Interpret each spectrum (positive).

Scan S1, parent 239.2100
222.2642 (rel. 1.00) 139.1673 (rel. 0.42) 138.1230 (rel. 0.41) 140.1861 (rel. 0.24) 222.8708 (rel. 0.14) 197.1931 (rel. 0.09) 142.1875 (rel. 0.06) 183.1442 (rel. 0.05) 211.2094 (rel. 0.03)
Composition C14H27N2O+; not identified further. This scan alone may not settle the call. Some main peaks are unassigned, so the spectrum may be mixed. Retention time: 2801 s.

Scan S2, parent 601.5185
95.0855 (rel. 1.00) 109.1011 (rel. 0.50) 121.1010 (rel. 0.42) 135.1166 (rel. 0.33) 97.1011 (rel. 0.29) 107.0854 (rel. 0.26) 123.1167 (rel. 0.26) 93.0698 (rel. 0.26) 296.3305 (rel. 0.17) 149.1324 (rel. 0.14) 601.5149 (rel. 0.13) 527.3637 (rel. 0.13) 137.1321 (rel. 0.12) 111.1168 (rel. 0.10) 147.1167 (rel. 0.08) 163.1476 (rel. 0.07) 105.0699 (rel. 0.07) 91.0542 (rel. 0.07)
Likely formula C39H70O5 ([M+H-H2O]+, ion C39H69O4+). Class: Glycerolipids. Retention time: 2852 s.
Annotated peaks: 601.5149 C39H69O4+ precursor | 163.1476 C12H19+ | 149.1324 C11H17+ | 147.1167 C11H15+ | 137.1321 C10H17+ | 135.1166 C10H15+ | 123.1167 C9H15+ | 121.1010 C9H13+ | 111.1168 C8H15+ | 109.1011 C8H13+ | 107.0854 C8H11+ | 105.0699 C8H9+ | 97.1011 C7H13+ | 95.0855 C7H11+ | 93.0698 C7H9+ | 91.0542 C7H7+

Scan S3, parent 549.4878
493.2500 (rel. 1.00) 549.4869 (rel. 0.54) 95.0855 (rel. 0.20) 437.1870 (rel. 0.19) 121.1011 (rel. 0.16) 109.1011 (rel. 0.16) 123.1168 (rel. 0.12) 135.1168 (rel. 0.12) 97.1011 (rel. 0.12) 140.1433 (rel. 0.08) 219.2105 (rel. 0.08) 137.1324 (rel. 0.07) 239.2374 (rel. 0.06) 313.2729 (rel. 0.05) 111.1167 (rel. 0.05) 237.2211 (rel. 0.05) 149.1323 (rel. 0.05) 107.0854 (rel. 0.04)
Tentative composition C35H65O4+. Retention time: 2852 s.

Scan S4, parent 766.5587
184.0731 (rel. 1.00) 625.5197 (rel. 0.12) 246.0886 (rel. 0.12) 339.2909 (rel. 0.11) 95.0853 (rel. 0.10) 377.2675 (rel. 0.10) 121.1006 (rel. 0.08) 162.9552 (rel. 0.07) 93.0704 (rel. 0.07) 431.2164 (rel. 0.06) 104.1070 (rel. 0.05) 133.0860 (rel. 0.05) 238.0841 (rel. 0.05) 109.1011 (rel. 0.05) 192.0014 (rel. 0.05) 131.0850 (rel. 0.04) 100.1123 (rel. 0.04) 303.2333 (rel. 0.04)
Tentative composition C40H81NO10P+. Retention time: 2908 s.
Annotated peaks: 377.2675 C23H37O4+ | 339.2909 C21H39O3+ | 303.2333 C20H31O2+ | 246.0886 C10H17NO4P+ | 238.0841 C8H17NO5P+ | 184.0731 C5H15NO4P+ | 131.0850 C10H11+ | 121.1006 C9H13+ | 109.1011 C8H13+ | 95.0853 C7H11+ | 93.0704 C7H9+

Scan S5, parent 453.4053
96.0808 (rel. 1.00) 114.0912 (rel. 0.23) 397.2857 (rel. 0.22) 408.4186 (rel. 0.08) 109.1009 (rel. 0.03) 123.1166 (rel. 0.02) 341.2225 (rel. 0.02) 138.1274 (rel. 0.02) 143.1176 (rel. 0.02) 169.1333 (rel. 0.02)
By mass alone: 96.0808 C6H10N+. Candidate ion formulas, none certain: C27H53N2O3+ (64% of fragment height). Retention time: 2761 s.

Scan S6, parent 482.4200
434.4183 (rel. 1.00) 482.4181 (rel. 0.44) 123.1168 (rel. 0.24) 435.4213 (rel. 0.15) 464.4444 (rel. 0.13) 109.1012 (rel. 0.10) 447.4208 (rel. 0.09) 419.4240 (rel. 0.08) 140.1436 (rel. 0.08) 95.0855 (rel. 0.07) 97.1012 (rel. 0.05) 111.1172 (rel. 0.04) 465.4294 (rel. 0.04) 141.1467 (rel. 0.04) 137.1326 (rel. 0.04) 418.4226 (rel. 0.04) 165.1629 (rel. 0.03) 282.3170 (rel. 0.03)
Losses from the precursor: CH4S to 434.4183. By mass alone: 140.1436 C9H18N+, 123.1168 C9H15+, 109.1012 C8H13+, 97.1012 C7H13+, 95.0855 C7H11+. Retention time: 2795 s.

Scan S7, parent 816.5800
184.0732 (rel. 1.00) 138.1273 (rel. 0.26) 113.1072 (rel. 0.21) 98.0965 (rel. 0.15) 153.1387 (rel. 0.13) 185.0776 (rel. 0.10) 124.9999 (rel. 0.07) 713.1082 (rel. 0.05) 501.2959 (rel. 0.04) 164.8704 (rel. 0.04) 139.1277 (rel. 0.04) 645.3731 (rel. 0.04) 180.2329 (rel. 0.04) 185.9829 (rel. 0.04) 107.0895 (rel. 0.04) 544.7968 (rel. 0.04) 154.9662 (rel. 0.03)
By mass alone: 153.1387 C9H17N2+, 138.1273 C9H16N+, 113.1072 C6H13N2+, 98.0965 C6H12N+. Retention time: 2847 s.

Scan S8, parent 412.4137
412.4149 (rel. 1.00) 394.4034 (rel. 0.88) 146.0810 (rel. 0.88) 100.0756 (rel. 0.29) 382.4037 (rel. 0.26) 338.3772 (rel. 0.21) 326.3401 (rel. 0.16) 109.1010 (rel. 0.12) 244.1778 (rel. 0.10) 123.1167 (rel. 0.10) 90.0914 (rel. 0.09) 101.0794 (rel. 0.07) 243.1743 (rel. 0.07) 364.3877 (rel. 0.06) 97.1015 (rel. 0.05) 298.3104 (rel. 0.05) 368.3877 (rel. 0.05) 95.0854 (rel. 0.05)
Likely formula C26H53NO2 ([M+H]+, ion C26H54NO2+). Retention time: 2894 s.
Annotated peaks: 412.4149 C26H54NO2+ precursor | 394.4034 C26H52NO+ | 382.4037 C25H52NO+ | 368.3877 C24H50NO+ | 338.3772 C23H48N+ | 326.3401 C21H44NO+ | 298.3104 C19H40NO+ | 123.1167 C9H15+ | 109.1010 C8H13+ | 100.0756 C5H10NO+ | 97.1015 C7H13+ | 95.0854 C7H11+ | 90.0914 C4H12NO+

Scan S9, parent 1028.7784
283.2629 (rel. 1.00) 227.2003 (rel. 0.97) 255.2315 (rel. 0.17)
Tentative composition C54H110NO16+. Retention time: 2880 s.
Structure candidates for C54H106O16 [M+NH4]+, most likely first: CCCCCCCCCCCCCCCC(=O)OCCOCCOCCOCCOCCOCCOCCOCCOCCOCCOCCOCCOCCOC(=O)CCCCCCCCCCC (in silico) (21%) | other (79%)
Annotated peaks: 283.2629 C18H35O2+ | 255.2315 C16H31O2+ | 227.2003 C14H27O2+

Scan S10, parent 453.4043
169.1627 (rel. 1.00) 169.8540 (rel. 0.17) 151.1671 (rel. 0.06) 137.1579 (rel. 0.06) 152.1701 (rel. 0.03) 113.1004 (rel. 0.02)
Composition C27H53N2O3+; not identified further. This scan alone may not settle the call. Some main peaks are unassigned, so the spectrum may be mixed. Retention time: 2890 s.

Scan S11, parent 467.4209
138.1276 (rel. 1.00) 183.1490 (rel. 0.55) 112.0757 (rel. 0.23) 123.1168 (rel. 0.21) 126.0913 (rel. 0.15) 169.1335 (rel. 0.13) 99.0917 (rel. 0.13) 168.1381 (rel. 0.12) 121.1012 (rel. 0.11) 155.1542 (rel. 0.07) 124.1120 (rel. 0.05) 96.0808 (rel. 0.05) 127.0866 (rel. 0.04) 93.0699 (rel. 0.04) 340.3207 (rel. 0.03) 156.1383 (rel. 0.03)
Likely formula C28H54N2O3 ([M+H]+, ion C28H55N2O3+). Retention time: 2821 s.
Annotated peaks: 183.1490 C10H19N2O+ | 169.1335 C9H17N2O+ | 168.1381 C10H18NO+ | 155.1542 C9H19N2+ | 138.1276 C9H16N+ | 126.0913 C7H12NO+ | 124.1120 C8H14N+ | 123.1168 C9H15+ | 121.1012 C9H13+ | 112.0757 C6H10NO+ | 99.0917 C5H11N2+ | 96.0808 C6H10N+

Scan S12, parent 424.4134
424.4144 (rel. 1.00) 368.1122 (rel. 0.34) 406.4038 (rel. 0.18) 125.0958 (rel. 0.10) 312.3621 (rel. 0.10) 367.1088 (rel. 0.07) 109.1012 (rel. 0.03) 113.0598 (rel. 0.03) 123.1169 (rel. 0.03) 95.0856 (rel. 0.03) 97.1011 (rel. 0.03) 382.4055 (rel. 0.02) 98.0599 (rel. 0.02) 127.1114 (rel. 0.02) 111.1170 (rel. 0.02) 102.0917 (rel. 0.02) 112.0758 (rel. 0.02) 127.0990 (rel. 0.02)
Tentative composition C27H54NO2+. This scan alone may not settle the call. Retention time: 2899 s.

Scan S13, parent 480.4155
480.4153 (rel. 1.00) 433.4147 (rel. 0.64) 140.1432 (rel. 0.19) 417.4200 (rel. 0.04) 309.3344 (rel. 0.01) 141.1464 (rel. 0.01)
By mass alone: 140.1432 C9H18N+. Candidate ion formulas, none certain: C28H54N3O3+ (84% of fragment height). Top candidate: [M+H]+ of C28H53N3O3. Retention time: 2782 s.

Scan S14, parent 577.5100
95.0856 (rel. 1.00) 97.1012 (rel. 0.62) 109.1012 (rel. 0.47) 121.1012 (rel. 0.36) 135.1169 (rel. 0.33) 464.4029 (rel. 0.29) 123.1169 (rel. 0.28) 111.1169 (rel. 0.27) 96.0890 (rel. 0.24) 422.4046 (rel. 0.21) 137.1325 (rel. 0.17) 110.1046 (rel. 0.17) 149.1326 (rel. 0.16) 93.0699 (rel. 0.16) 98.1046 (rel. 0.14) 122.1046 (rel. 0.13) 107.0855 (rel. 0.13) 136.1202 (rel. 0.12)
By mass alone: 149.1326 C11H17+, 137.1325 C10H17+, 135.1169 C10H15+, 123.1169 C9H15+, 121.1012 C9H13+, 111.1169 C8H15+, 109.1012 C8H13+, 107.0855 C8H11+, 97.1012 C7H13+, 95.0856 C7H11+, 93.0699 C7H9+. Retention time: 2825 s.

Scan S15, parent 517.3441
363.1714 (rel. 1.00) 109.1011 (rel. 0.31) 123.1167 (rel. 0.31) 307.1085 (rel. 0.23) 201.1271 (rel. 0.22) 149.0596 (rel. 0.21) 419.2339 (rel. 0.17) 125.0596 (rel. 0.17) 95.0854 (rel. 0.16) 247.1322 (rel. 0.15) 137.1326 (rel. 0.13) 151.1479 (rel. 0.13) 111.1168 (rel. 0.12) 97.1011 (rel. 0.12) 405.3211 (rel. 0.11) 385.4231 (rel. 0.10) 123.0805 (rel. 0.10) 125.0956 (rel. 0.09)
By mass alone: 151.1479 C11H19+, 137.1326 C10H17+, 123.1167 C9H15+, 111.1168 C8H15+, 109.1011 C8H13+, 97.1011 C7H13+, 95.0854 C7H11+. Candidate ion formulas, none certain: C31H50O4P+ (89% of fragment height). Retention time: 2832 s.

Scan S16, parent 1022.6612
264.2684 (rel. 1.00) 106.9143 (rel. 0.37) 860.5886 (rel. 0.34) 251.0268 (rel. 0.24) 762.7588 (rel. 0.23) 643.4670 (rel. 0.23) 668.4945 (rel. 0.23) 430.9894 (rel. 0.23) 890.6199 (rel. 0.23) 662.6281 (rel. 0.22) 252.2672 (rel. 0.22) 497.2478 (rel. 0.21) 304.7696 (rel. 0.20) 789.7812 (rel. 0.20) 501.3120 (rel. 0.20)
Tentative composition C52H96NO18+. Retention time: 2850 s.
Structure candidates for C52H95NO18 [M+H]+, most likely first: CCCCCCCCCCCCCCCCCCCCCC=CCCC=CC(O)C(COC1OC(CO)C(OC2OC(CO)C(OC3OC(CO)C(O)C(O)C3O)C(O)C2O)C(O)C1O)NC(=O)CCC (7%) | CCCCCCC=CCCCCCCCC(=O)NC(COC1OC(CO)C(OC2OC(CO)C(OC3OC(CO)C(O)C(O)C3O)C(O)C2O)C(O)C1O)C(O)C=CCCCCCCCCCCCCC (5%) | CCCCCCCCCCCCCCCCCC=CCCC=CC(O)C(COC1OC(CO)C(OC2OC(CO)C(OC3OC(CO)C(O)C(O)C3O)C(O)C2O)C(O)C1O)NC(=O)CCCCCCC (5%) | CCCCCCCCCCCCCCCC=CCCC=CC(O)C(COC1OC(CO)C(OC2OC(CO)C(OC3OC(CO)C(O)C(O)C3O)C(O)C2O)C(O)C1O)NC(=O)CCCCCCCCC (5%) | CCCCCCCCCCCCCCCCCCCCC=CCCC=CC(O)C(COC1OC(CO)C(OC2OC(CO)C(OC3OC(CO)C(O)C(O)C3O)C(O)C2O)C(O)C1O)NC(=O)CCCC (5%) | other (73%)
Annotated peaks: 890.6199 C47H88NO14+ | 668.4945 C34H70NO11+ | 643.4670 C35H65NO9+• | 501.3120 C37H41O+ | 497.2478 C36H33O2+ | 264.2684 C18H34N+ | 252.2672 C17H34N+ | 251.0268 C7H9NO9+•

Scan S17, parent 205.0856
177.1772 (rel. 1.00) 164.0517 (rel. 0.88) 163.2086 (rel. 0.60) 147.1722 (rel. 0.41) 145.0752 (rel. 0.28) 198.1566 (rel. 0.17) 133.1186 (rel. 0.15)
Composition C12H13O3+; not identified further. This scan alone may not settle the call. Some main peaks are unassigned, so the spectrum may be mixed. Retention time: 2909 s.

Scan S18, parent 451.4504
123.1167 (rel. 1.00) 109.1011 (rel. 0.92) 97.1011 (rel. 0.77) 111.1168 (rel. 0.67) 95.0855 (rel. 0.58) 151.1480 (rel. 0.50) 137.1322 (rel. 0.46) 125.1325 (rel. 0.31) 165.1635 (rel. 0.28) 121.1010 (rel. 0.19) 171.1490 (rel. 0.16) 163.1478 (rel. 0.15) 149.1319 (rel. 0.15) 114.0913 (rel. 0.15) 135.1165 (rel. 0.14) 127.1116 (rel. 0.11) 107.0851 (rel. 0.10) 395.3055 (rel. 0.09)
By mass alone: 165.1635 C12H21+, 163.1478 C12H19+, 151.1480 C11H19+, 149.1319 C11H17+, 137.1322 C10H17+, 135.1165 C10H15+, 125.1325 C9H17+, 123.1167 C9H15+, 121.1010 C9H13+, 111.1168 C8H15+, 109.1011 C8H13+, 107.0851 C8H11+, 97.1011 C7H13+, 95.0855 C7H11+. Retention time: 2868 s.

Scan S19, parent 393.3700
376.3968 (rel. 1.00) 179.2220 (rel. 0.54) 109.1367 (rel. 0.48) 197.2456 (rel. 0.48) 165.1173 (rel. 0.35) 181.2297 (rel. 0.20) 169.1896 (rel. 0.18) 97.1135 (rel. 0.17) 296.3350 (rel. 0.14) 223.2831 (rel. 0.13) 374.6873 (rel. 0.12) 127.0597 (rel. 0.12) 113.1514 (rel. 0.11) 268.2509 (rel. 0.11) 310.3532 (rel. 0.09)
Tentative composition C26H49O2+. This scan alone may not settle the call. Some main peaks are unassigned, so the spectrum may be mixed. Retention time: 2842 s.

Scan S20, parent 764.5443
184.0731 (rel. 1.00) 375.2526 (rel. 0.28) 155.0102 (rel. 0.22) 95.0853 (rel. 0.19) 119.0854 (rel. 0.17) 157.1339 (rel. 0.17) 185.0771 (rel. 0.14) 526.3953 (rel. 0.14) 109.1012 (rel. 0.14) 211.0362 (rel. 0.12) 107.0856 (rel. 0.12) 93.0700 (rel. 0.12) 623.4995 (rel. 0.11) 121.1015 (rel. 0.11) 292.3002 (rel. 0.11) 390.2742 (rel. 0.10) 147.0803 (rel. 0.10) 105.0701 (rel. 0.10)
Tentative composition C40H79NO10P+. This scan alone may not settle the call. Retention time: 2851 s.
Annotated peaks: 623.4995 C34H72O7P+ | 390.2742 C20H41NO4P+ | 375.2526 C23H35O4+ | 292.3002 C20H38N+ | 211.0362 C6H12O6P+ | 184.0731 C5H15NO4P+ | 155.0102 C3H8O5P+ | 147.0803 C10H11O+ | 121.1015 C9H13+ | 119.0854 C9H11+ | 109.1012 C8H13+ | 107.0856 C8H11+ | 105.0701 C8H9+ | 95.0853 C7H11+ | 93.0700 C7H9+

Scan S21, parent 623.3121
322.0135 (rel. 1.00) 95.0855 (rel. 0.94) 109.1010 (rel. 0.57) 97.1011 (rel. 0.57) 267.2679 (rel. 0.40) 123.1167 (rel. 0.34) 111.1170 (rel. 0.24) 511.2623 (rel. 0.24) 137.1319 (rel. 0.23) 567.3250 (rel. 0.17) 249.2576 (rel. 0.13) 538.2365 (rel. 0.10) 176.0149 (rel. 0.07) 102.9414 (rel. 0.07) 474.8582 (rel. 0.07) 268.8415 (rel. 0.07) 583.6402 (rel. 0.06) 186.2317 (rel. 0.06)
By mass alone: 137.1319 C10H17+, 123.1167 C9H15+, 111.1170 C8H15+, 109.1010 C8H13+, 97.1011 C7H13+, 95.0855 C7H11+. Retention time: 2850 s.

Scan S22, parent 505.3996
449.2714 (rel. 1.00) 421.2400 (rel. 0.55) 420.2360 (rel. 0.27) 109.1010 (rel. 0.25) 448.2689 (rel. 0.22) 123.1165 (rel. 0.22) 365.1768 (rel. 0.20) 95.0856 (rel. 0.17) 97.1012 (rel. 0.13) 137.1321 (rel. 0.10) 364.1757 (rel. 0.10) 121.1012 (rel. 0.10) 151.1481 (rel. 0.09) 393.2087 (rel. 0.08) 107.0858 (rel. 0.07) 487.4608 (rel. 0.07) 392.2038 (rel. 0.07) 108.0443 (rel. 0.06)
By mass alone: 151.1481 C11H19+, 137.1321 C10H17+, 123.1165 C9H15+, 121.1012 C9H13+, 109.1010 C8H13+, 107.0858 C8H11+, 97.1012 C7H13+, 95.0856 C7H11+. Retention time: 2795 s.

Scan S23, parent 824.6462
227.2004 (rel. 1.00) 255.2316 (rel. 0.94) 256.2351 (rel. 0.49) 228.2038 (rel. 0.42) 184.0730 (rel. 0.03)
Likely formula C44H86O12 ([M+NH4]+, ion C44H90NO12+). Retention time: 2772 s.
Structure candidates for C44H86O12 [M+NH4]+, most likely first: CCCCCCCCCCCCCC(=O)OCCOCCOCCOCCOCCOCCOCCOCCOCCOC(=O)CCCCCCCCCCC (in silico) (23%) | other (77%)
Annotated peaks: 255.2316 C16H31O2+ | 227.2004 C14H27O2+

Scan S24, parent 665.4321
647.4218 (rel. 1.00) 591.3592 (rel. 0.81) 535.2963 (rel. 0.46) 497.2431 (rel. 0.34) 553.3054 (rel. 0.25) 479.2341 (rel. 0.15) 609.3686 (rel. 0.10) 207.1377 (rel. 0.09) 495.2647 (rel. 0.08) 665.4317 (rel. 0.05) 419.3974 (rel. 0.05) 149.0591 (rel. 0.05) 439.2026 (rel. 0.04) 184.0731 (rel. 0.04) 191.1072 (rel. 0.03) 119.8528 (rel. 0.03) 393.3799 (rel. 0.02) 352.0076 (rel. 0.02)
Losses from the precursor: H2O to 647.4218. Candidate ion formulas, none certain: C43H57N2O4+ (89% of fragment height). Retention time: 2905 s.

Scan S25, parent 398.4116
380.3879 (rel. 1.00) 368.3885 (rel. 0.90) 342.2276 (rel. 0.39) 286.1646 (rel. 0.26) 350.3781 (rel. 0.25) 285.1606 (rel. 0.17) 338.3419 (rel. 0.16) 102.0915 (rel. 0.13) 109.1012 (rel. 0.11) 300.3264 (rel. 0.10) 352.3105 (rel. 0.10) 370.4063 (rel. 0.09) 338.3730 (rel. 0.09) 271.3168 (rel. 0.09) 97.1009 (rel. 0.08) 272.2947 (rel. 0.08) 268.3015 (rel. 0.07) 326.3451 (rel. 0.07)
By mass alone: 109.1012 C8H13+, 102.0915 C5H12NO+, 97.1009 C7H13+. Retention time: 2771 s.

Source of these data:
Species: Homo sapiens
MS platform: LTQ Orbitrap Velos
Time: 36 h
Material: primary human airway epithelial cells
Treatment: mock infection
Method: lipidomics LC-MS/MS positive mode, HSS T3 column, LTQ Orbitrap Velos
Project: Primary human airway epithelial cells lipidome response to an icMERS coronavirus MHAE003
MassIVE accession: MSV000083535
